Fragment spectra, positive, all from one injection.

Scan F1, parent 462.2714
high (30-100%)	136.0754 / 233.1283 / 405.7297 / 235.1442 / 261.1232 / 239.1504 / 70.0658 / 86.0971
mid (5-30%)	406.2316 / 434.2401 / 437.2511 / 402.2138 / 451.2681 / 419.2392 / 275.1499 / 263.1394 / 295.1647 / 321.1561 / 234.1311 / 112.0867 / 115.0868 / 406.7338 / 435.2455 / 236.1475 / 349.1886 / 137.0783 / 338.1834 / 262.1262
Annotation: Losses from the precursor: C2H4 to 434.2401. Low-mass fragments fit 115.0868 C5H11N2O+, 86.0971 C5H12N+, 70.0658 C4H8N+. Formula: undetermined. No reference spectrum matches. RT = 244 s

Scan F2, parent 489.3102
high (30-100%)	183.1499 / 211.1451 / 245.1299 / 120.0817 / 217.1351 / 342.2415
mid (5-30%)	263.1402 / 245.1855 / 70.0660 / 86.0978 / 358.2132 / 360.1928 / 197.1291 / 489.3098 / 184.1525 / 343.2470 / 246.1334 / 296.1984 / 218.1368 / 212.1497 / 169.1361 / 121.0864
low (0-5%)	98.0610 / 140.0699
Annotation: Tentative composition C26H41N4O5+. A better scan would help confirm this. RT = 266 s.
Annotated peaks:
489.3098 C26H41N4O5+ (precursor)
358.2132 C20H28N3O3+ (C6H13NO2 lost)
342.2415 C22H32NO2+ (C4H9N3O3 lost)
263.1402 C14H19N2O3+
245.1855 C12H25N2O3+
211.1451 C11H19N2O2+
197.1291 C10H17N2O2+
183.1499 C10H19N2O+
140.0699 C7H10NO2+
70.0660 C4H8N+

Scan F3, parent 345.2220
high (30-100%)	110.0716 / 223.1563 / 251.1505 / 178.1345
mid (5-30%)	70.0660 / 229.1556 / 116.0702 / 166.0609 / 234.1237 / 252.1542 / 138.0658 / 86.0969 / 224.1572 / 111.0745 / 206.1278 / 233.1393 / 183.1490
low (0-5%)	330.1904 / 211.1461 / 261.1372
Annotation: Likely magnesium adduct ion: MgC13H34N2O5Na+. RT = 253 s

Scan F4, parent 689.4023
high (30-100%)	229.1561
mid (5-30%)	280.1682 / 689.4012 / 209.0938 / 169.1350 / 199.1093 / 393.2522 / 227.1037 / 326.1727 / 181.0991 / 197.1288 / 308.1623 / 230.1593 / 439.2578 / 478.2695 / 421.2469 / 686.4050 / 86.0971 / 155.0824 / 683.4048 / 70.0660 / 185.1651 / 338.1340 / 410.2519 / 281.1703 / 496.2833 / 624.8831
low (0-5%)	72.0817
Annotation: Low-mass fragments fit 86.0971 C5H12N+, 70.0660 C4H8N+. Formula: undetermined. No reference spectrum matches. RT = 270 s

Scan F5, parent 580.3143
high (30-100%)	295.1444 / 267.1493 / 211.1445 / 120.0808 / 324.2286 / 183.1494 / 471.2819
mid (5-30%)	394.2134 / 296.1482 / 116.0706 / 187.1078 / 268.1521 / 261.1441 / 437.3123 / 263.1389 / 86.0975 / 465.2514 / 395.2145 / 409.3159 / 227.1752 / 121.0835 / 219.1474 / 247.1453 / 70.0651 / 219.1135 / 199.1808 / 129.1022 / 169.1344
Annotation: Likely CC(NC(=O)C(NC(=O)C(Cc1ccccc1)NC(=O)C(N)Cc1ccccc1)C(C)C)C(=O)N1CCCC1C(=O)O or a close isomer (C31H41N5O6, [M+H]+). RT = 247 s.
Annotated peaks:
471.2819 C25H37N5O4+•
437.3123 C26H39N5O+•
394.2134 C23H28N3O3+ (C8H14N2O3 lost)
324.2286 C17H30N3O3+
295.1444 C18H19N2O2+
267.1493 C17H19N2O+
263.1389 C14H19N2O3+
261.1441 C11H21N2O5+
247.1453 C14H19N2O2+
227.1752 C12H23N2O2+
219.1135 C12H15N2O2+
211.1445 C11H19N2O2+
199.1808 C11H23N2O+
187.1078 C8H15N2O3+
183.1494 C10H19N2O+
169.1344 C9H17N2O+
129.1022 C6H13N2O+
120.0808 C8H10N+
116.0706 C5H10NO2+
70.0651 C4H8N+
Structure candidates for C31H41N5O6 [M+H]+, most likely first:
74% CC(NC(=O)C(NC(=O)C(Cc1ccccc1)NC(=O)C(N)Cc1ccccc1)C(C)C)C(=O)N1CCCC1C(=O)O
26% not listed

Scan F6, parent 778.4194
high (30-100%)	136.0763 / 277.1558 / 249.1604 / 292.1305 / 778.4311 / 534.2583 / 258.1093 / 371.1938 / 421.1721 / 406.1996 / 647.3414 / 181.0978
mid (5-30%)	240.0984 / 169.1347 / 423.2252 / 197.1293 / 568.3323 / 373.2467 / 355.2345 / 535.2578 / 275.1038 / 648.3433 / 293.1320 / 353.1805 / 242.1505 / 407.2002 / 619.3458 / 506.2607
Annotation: Low-mass fragments fit 136.0763 C8H10NO+. Formula: undetermined. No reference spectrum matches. RT = 258 s

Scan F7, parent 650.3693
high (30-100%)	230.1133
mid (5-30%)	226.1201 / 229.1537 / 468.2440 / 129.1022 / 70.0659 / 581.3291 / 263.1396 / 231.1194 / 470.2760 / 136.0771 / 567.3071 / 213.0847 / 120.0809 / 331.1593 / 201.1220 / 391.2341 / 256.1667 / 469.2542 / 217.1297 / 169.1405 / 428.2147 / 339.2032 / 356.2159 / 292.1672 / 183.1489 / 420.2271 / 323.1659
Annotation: Low-mass fragments fit 120.0809 C8H10N+, 70.0659 C4H8N+. Formula: undetermined. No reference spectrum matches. RT = 247 s

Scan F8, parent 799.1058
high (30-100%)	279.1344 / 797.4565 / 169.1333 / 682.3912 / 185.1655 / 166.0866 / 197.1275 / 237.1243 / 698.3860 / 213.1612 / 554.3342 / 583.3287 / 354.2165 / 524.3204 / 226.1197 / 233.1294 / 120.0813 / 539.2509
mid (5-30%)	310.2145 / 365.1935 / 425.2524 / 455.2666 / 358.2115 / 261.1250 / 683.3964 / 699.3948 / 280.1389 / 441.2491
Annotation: Low-mass fragments fit 120.0813 C8H10N+. Formula: undetermined. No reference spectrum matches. RT = 255 s

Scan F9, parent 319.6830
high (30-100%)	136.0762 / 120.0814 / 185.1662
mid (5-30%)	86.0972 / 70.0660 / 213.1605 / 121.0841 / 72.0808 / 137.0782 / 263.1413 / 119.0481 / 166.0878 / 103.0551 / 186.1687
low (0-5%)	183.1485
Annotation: Low-mass fragments fit 103.0551 C8H7+, 86.0972 C5H12N+, 72.0808 C4H10N+, 70.0660 C4H8N+. Formula: undetermined. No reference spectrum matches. RT = 264 s

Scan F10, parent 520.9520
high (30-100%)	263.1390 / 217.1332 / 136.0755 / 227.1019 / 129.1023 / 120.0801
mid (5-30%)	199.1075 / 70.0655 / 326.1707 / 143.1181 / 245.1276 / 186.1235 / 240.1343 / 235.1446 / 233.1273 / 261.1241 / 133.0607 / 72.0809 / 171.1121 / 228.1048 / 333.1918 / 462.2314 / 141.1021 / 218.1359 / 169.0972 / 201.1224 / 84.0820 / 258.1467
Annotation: Low-mass fragments fit 143.1181 C7H15N2O+, 129.1023 C6H13N2O+, 120.0801 C8H10N+, 72.0809 C4H10N+, 70.0655 C4H8N+. Formula: undetermined. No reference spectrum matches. RT = 240 s

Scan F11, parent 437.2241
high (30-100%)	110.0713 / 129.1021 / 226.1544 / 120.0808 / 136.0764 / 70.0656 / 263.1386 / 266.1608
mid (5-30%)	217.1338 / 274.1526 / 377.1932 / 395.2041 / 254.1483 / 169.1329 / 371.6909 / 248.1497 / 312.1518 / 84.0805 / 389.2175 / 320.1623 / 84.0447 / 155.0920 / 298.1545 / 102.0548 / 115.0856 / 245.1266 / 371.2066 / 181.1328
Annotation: Low-mass fragments fit 155.0920 C6H11N4O+, 136.0764 C8H10NO+, 120.0808 C8H10N+, 115.0856 C5H11N2O+, 102.0548 C4H8NO2+, 84.0805 C5H10N+, 84.0447 C4H6NO+, 70.0656 C4H8N+. Formula: undetermined. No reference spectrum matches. RT = 244 s

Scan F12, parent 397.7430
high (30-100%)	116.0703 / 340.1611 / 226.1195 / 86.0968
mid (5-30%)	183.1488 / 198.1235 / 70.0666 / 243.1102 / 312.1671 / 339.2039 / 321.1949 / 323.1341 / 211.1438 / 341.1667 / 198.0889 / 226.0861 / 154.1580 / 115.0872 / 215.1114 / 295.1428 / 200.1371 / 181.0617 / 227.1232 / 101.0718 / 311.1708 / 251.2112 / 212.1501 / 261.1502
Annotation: Low-mass fragments fit 154.1580 C10H20N+, 116.0703 C5H10NO2+, 115.0872 C5H11N2O+, 101.0718 C4H9N2O+, 86.0968 C5H12N+. Formula: undetermined. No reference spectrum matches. RT = 250 s

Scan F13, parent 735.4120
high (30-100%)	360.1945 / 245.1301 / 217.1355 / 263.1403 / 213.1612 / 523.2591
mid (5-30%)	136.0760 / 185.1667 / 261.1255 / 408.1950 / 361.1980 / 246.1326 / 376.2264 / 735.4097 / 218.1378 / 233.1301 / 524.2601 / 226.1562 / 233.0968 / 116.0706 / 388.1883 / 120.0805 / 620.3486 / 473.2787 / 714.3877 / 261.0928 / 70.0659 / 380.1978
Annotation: Tentatively CC(C)CC(N)C(=O)NC(C(=O)NC(Cc1ccc(O)cc1)C(=O)N1CCCC1C(=O)NC(Cc1ccccc1)C(=O)N1CCCC1C(=O)O)C(C)C or a related isomer (C39H54N6O8, [M+H]+). Likely class: Polypeptides. RT = 268 s.
Annotated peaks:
735.4097 C39H55N6O8+ (precursor)
523.2591 C30H37NO7+•
473.2787 C30H37N2O3+
408.1950 C28H26NO2+
376.2264 C25H30NO2+
360.1945 C24H26NO2+
263.1403 C14H19N2O3+
261.1255 C17H15N3+•
261.0928 C7H13N6O5+
233.0968 C17H13O+
136.0760 C8H10NO+
120.0805 C8H10N+
116.0706 C5H10NO2+
70.0659 C4H8N+
Structure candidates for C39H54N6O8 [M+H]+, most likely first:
38% CC(C)CC(N)C(=O)NC(C(=O)NC(Cc1ccc(O)cc1)C(=O)N1CCCC1C(=O)NC(Cc1ccccc1)C(=O)N1CCCC1C(=O)O)C(C)C
3% CCC(C)C(NC(=O)C(N)C(C)C)C(=O)NC(Cc1ccc(O)cc1)C(=O)N1CCCC1C(=O)NC(Cc1ccccc1)C(=O)N1CCCC1C(=O)O (in silico)
59% not listed

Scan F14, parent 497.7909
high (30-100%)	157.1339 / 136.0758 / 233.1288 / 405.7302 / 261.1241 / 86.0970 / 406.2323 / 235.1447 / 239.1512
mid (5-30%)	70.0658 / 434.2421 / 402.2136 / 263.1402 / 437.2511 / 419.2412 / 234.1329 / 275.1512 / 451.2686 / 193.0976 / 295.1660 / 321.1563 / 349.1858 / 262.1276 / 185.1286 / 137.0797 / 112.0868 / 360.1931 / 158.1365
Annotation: Low-mass fragments fit 157.1339 C8H17N2O+, 136.0758 C8H10NO+, 86.0970 C5H12N+, 70.0658 C4H8N+. Formula: undetermined. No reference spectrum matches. RT = 251 s

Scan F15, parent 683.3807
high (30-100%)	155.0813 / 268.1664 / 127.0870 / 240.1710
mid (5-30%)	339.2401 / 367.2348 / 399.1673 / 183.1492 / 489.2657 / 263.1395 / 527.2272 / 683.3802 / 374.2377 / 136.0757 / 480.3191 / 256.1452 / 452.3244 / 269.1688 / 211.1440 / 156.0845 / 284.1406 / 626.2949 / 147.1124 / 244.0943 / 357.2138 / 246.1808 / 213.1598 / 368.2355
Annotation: Low-mass fragments fit 147.1124 C6H15N2O2+, 127.0870 C6H11N2O+. Formula: undetermined. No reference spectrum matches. RT = 254 s

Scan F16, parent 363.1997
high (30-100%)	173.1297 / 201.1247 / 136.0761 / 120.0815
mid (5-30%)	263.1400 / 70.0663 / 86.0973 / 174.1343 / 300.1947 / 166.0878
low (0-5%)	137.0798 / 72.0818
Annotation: Low-mass fragments fit 136.0761 C8H10NO+, 120.0815 C8H10N+, 86.0973 C5H12N+. Formula: undetermined. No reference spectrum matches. RT = 267 s

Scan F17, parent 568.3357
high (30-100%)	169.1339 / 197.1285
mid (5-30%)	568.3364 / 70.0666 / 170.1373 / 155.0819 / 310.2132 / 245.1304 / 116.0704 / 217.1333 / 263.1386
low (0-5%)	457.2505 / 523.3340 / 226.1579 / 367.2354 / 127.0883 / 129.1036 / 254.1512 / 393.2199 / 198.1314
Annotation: Low-mass fragments fit 169.1339 C9H17N2O+, 116.0704 C5H10NO2+. Formula: undetermined. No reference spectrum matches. RT = 252 s

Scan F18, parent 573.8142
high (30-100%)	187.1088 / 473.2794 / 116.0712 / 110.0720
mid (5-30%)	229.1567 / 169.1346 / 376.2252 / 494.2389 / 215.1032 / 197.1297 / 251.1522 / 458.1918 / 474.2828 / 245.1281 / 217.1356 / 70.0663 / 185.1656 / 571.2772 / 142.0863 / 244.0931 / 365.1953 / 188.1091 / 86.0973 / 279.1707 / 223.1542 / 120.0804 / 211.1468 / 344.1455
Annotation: Low-mass fragments fit 142.0863 C7H12NO2+, 120.0804 C8H10N+, 116.0712 C5H10NO2+, 86.0973 C5H12N+. Formula: undetermined. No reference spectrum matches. RT = 266 s

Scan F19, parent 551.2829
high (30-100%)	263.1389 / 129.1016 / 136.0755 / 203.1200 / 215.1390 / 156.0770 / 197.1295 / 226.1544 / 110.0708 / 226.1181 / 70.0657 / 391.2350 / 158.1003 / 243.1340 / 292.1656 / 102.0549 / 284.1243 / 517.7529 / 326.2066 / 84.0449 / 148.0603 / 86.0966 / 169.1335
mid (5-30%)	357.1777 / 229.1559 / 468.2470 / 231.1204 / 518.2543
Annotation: Low-mass fragments fit 110.0708 C5H8N3+, 102.0549 C4H8NO2+, 86.0966 C5H12N+, 84.0449 C4H6NO+, 70.0657 C4H8N+. Formula: undetermined. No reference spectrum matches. RT = 241 s

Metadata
Source given for the study: food fermentation metagenome
Acquired on: maXis
Preparation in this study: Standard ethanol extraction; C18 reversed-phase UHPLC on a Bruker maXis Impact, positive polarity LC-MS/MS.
This injection: food category: Cheese_sheep_hard; extract: ethanol; material: pecorino cheese; method: C18 RP-UHPLC, positive, maXis Impact
Dataset: GFOP - Food - Plate7 cheese
Tags: Global FoodOmics Food cheese untargeted
Repository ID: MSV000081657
